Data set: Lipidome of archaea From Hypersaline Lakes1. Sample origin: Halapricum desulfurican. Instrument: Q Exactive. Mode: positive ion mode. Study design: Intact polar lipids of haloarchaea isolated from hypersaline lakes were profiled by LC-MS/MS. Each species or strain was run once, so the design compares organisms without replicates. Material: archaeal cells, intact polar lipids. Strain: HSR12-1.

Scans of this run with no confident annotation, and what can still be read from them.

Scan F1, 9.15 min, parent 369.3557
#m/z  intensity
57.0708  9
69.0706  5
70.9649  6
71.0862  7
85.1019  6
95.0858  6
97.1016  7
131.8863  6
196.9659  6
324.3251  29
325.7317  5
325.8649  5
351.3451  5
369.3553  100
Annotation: Best ion formula, uncertain: C23H46NO2+. What was isolated is the M+1 isotope of that ion.

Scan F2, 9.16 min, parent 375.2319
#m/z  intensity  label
69.0707  54  C5H9+
81.0706  100  C6H9+
95.0860  24  C7H11+
107.0860  13  C8H11+
109.1017  20  C8H13+
135.1173  23  C10H15+
137.1327  16  C10H17+
187.0755  59  C12H11O2+ (C14H20 lost)
189.1639  19  C14H21+ (C12H10O2 lost)
225.0911  82  C15H13O2+ (C11H18 lost)
227.1071  16  C15H15O2+ (C11H16 lost)
239.1068  32
251.1065  39
375.2330  60  C26H31O2+ (precursor)
Annotation: Best ion formula, uncertain: C26H31O2+. Estimated probability 0.78.

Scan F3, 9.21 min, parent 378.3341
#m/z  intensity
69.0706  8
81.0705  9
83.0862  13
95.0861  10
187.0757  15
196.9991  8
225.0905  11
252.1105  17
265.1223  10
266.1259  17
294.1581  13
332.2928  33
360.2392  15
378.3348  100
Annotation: Losses from the precursor: C2H6O to 332.2928. By mass alone: 95.0861 C7H11+, 83.0862 C6H11+, 81.0705 C6H9+, 69.0706 C5H9+. No formula scored well. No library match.

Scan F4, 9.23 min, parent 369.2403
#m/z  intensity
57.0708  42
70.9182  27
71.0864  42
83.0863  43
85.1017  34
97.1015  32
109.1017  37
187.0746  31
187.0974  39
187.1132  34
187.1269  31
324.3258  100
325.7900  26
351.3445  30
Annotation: By mass alone: 109.1017 C8H13+, 97.1015 C7H13+, 85.1017 C6H13+, 83.0863 C6H11+, 71.0864 C5H11+. No formula scored well. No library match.

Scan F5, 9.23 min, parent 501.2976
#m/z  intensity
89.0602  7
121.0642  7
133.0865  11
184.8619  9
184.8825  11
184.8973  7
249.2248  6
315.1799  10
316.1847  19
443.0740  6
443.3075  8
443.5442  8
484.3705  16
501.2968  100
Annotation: By mass alone: 133.0865 C6H13O3+, 89.0602 C4H9O2+. Often a marker: 133.0865 (polyethylene glycol unit), 89.0602 (polyethylene glycol unit); isomers are possible. No formula scored well. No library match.

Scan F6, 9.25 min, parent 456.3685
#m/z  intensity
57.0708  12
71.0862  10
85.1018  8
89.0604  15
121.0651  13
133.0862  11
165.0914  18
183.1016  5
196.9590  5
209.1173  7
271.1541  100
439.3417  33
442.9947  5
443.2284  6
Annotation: C26H50NO5+; most likely C26H46O5 as [M+NH4]+. No structure assigned.

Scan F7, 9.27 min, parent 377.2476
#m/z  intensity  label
69.0707  5  C5H9+
81.0706  5  C6H9+
83.0863  11  C6H11+
95.0860  9  C7H11+
187.0757  14  C12H11O2+ (C14H22 lost)
221.0958  5
225.0909  11
239.1066  7
251.1067  20
265.1220  13
279.1380  7
293.1546  11  C20H21O2+ (C6H12 lost)
359.2380  7  C26H31O+ (H2O lost)
377.2479  100  C26H33O2+ (precursor)
Annotation: Best ion formula, uncertain: C26H33O2+. Estimated probability 0.52.
Chance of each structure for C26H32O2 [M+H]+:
CC(C)=CCCC(C)=CCCC(C)=CCC1=C(C)C(=O)c2ccccc2C1=O: 0.38
CC(C)=CCCC(C)=CCCC1(C)C=Cc2c(C)c(O)c3ccccc3c2O1: 0.08
something else: 0.54

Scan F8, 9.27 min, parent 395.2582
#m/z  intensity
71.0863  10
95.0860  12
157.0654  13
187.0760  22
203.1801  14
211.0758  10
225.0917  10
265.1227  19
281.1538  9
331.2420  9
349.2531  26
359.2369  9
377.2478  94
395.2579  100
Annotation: The ion is C26H35O3+.

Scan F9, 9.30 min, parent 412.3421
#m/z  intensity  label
57.0708  14  C4H9+
71.0862  15  C5H11+
85.1018  15  C6H13+
89.0605  12
121.0654  23  C8H9O+
133.0860  8
165.0910  23  C10H13O2+
196.9088  7
227.1280  100  C12H19O4+ (C12H27N lost)
249.0146  6
249.2964  6
325.7628  7
366.3747  23
412.3401  6  C24H46NO4+ (precursor)
Annotation: C24H46NO4+; most likely C24H42O4 as [M+NH4]+. No structure assigned. A better scan would help confirm this. Estimated probability 0.82.
Chance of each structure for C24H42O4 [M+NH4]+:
2-[2-(2-dodecoxyethoxy)ethoxy]ethoxybenzene, CCCCCCCCCCCCOCCOCCOCCOc1ccccc1: 0.21
something else: 0.79

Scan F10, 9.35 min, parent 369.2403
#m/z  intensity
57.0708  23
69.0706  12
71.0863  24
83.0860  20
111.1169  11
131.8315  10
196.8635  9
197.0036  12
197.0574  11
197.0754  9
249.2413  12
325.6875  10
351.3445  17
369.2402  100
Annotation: The ion is C19H38KO4+. Another ion of the same compound would help confirm this.

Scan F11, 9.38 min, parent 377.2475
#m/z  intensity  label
69.0706  5  C5H9+
81.0706  8  C6H9+
83.0862  9  C6H11+
95.0863  8  C7H11+
147.0442  5  C9H7O2+
187.0754  12  C12H11O2+ (C14H22 lost)
221.0960  5
225.0911  12  C15H13O2+ (C11H20 lost)
239.1069  6  C16H15O2+ (C10H18 lost)
251.1065  18
265.1225  14
293.1539  10
359.2367  6
377.2476  100  C26H33O2+ (precursor)
Annotation: Best ion formula, uncertain: C26H33O2+. Estimated probability 0.52.
Chance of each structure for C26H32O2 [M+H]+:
CC(C)=CCCC(C)=CCCC(C)=CCC1=C(C)C(=O)c2ccccc2C1=O: 0.38
CC(C)=CCCC(C)=CCCC1(C)C=Cc2c(C)c(O)c3ccccc3c2O1: 0.08
something else: 0.54

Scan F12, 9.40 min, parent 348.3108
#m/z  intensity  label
57.0708  13  C4H9+
71.0863  13  C5H11+
81.0706  8  C6H9+
83.0862  9  C6H11+
85.1018  10  C6H13+
95.0861  13  C7H11+
97.1019  4  C7H13+
109.1016  8  C8H13+
123.1173  4  C9H15+
137.1333  5  C10H17+
239.2372  41  C16H31O+ (C3H11NO3 lost)
257.2476  7
313.2740  100
331.2851  18  C19H39O4+ (NH3 lost)
Annotation: The ion is C19H42NO4+. Likely class: Glycerolipids. Estimated probability 1.00.

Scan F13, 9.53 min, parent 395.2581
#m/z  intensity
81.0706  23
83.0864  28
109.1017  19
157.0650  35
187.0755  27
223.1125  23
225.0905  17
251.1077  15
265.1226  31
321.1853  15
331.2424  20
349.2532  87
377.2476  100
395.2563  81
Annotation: Losses from the precursor: CH2O2 to 349.2532, CH2O2 + H2O to 331.2424. By mass alone: 109.1017 C8H13+, 83.0864 C6H11+, 81.0706 C6H9+. No formula scored well. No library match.

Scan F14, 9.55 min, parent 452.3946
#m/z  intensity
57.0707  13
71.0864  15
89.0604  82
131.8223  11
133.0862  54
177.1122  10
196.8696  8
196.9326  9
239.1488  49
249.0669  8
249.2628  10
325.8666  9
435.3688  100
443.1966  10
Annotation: Losses from the precursor: NH3 to 435.3688. By mass alone: 133.0862 C6H13O3+, 89.0604 C4H9O2+, 71.0864 C5H11+. Often a marker: 133.0862 (polyethylene glycol unit), 89.0604 (polyethylene glycol unit); isomers are possible. No formula scored well. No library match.

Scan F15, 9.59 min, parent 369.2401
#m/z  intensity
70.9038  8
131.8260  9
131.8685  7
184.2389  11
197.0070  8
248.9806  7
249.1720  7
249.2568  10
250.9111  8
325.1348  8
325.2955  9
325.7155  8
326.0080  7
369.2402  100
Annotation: Best ion formula, uncertain: C22H34NaO3+. A better scan would help confirm this.

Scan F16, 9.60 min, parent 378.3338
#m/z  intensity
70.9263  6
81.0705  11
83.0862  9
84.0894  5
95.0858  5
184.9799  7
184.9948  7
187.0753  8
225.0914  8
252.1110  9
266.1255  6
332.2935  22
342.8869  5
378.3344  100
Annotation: Losses from the precursor: C2H6O to 332.2935. By mass alone: 95.0858 C7H11+, 83.0862 C6H11+, 81.0705 C6H9+. No formula scored well. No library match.

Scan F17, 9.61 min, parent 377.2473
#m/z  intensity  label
69.0707  6  C5H9+
81.0706  16  C6H9+
83.0862  12  C6H11+
95.0862  6  C7H11+
109.1015  6  C8H13+
187.0753  18  C12H11O2+ (C14H22 lost)
191.1795  6  C14H23+ (C12H10O2 lost)
225.0910  19
227.1075  5  C15H15O2+ (C11H18 lost)
239.1072  9  C16H15O2+ (C10H18 lost)
251.1065  10
265.1219  10
297.1856  5  C20H25O2+ (C6H8 lost)
377.2477  100  C26H33O2+ (precursor)
Annotation: Best ion formula, uncertain: C26H33O2+. Estimated probability 0.52.
Chance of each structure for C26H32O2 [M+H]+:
CC(C)=CCCC(C)=CCCC(C)=CCC1=C(C)C(=O)c2ccccc2C1=O: 0.38
CC(C)=CCCC(C)=CCCC1(C)C=Cc2c(C)c(O)c3ccccc3c2O1: 0.08
something else: 0.54

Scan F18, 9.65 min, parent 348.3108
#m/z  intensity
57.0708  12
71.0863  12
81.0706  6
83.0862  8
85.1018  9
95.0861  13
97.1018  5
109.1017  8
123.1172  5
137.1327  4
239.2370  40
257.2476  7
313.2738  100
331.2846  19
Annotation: The ion is C19H42NO4+.

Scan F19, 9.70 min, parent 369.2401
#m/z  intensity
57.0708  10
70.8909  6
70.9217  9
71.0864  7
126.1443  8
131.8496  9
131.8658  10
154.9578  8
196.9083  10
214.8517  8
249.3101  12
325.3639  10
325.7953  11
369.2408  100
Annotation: Best ion formula, uncertain: C22H34NaO3+. A better scan would help confirm this.

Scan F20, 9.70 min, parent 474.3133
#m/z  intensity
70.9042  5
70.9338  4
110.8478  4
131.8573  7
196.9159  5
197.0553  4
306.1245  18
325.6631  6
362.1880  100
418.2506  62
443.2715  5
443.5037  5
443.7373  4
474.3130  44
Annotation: Best ion formula, uncertain: C28H45NO3P+. A better scan would help confirm this.

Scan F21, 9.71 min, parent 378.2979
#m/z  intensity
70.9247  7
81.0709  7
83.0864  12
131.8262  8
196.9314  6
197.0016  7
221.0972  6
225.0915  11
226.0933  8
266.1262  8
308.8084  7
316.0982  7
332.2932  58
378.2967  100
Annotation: Losses from the precursor: CH2O2 to 332.2932. By mass alone: 83.0864 C6H11+. No formula scored well. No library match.

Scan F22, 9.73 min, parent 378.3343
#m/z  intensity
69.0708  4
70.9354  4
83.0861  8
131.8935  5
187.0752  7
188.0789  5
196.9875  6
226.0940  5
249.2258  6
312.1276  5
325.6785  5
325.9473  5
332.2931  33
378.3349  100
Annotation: Losses from the precursor: C2H6O to 332.2931. By mass alone: 83.0861 C6H11+. No formula scored well. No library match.

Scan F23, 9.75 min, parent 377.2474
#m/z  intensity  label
69.0707  11  C5H9+
81.0705  11  C6H9+
83.0862  18  C6H11+
95.0861  16  C7H11+
187.0755  27  C12H11O2+ (C14H22 lost)
191.1801  12  C14H23+ (C12H10O2 lost)
225.0911  33
227.1063  11
239.1070  13  C16H15O2+ (C10H18 lost)
251.1068  27
265.1230  22  C18H17O2+ (C8H16 lost)
293.1541  11  C20H21O2+ (C6H12 lost)
359.2376  10  C26H31O+ (H2O lost)
377.2478  100  C26H33O2+ (precursor)
Annotation: Best ion formula, uncertain: C26H33O2+. Estimated probability 0.52.
Chance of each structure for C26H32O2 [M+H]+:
CC(C)=CCCC(C)=CCCC(C)=CCC1=C(C)C(=O)c2ccccc2C1=O: 0.38
CC(C)=CCCC(C)=CCCC1(C)C=Cc2c(C)c(O)c3ccccc3c2O1: 0.08
something else: 0.54

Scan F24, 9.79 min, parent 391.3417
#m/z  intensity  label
57.0708  22  C4H9+
70.9268  9
71.0864  36  C5H11+
85.1018  22  C6H13+
89.0604  100
131.8331  9
131.8672  10
133.0863  44
149.0238  29
177.1126  12
195.1232  38  C8H19O5+ (C14H28 lost)
196.9380  9
325.6808  11
391.3420  49  C22H47O5+ (precursor)
Annotation: Tentatively 2-[2-[2-(2-tetradecoxyethoxy)ethoxy]ethoxy]ethanol, CCCCCCCCCCCCCCOCCOCCOCCOCCO or a related isomer (C22H46O5, [M+H]+). Estimated probability 0.61.
Chance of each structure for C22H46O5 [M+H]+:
2-[2-[2-(2-tetradecoxyethoxy)ethoxy]ethoxy]ethanol, CCCCCCCCCCCCCCOCCOCCOCCOCCO: 0.61
something else: 0.39

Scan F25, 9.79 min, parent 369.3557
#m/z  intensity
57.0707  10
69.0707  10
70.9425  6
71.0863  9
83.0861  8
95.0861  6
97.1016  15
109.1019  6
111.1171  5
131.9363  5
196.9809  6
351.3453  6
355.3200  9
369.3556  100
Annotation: Losses from the precursor: H2O to 351.3453. By mass alone: 111.1171 C8H15+, 109.1019 C8H13+, 97.1016 C7H13+, 95.0861 C7H11+, 83.0861 C6H11+, 71.0863 C5H11+. No formula scored well. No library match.

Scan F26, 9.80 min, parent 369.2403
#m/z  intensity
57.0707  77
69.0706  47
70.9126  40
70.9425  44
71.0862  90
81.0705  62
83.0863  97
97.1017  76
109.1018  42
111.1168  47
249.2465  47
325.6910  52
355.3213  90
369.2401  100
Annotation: Best ion formula, uncertain: C22H34NaO3+. A better scan would help confirm this.

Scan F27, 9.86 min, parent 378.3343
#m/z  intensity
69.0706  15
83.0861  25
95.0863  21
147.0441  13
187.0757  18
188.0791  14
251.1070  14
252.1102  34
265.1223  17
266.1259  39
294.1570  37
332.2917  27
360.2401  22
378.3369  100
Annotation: By mass alone: 95.0863 C7H11+, 83.0861 C6H11+, 69.0706 C5H9+. No formula scored well. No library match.

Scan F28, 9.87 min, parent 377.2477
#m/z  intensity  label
69.0707  5  C5H9+
83.0862  6  C6H11+
95.0861  8  C7H11+
147.0442  7  C9H7O2+
187.0755  10  C12H11O2+ (C14H22 lost)
221.0962  5  C16H13O+ (C10H20O lost)
225.0912  8  C15H13O2+ (C11H20 lost)
251.1067  18
265.1223  19
279.1384  6  C19H19O2+ (C7H14 lost)
293.1538  17
303.1742  6
359.2370  9
377.2477  100  C26H33O2+ (precursor)
Annotation: Best ion formula, uncertain: C26H33O2+. Estimated probability 0.52.
Chance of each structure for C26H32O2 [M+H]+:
CC(C)=CCCC(C)=CCCC(C)=CCC1=C(C)C(=O)c2ccccc2C1=O: 0.38
CC(C)=CCCC(C)=CCCC1(C)C=Cc2c(C)c(O)c3ccccc3c2O1: 0.08
something else: 0.54

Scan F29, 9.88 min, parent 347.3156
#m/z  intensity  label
57.0708  27  C4H9+
70.8953  4
71.0865  21  C5H11+
85.1020  17  C6H13+
89.0604  100
107.0709  9  C4H11O3+
131.9354  4
133.0862  28
151.0967  58  C6H15O4+ (C14H28 lost)
197.0648  4
197.2270  4
249.2423  4
325.7372  4
347.3167  12  C20H43O4+ (precursor)
Annotation: Tentatively 2-[2-(2-tetradecoxyethoxy)ethoxy]ethanol, CCCCCCCCCCCCCCOCCOCCOCCO or a related isomer (C20H42O4, [M+H]+). Estimated probability 0.70.
Chance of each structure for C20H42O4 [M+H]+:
2-[2-(2-tetradecoxyethoxy)ethoxy]ethanol, CCCCCCCCCCCCCCOCCOCCOCCO: 0.70
something else: 0.30
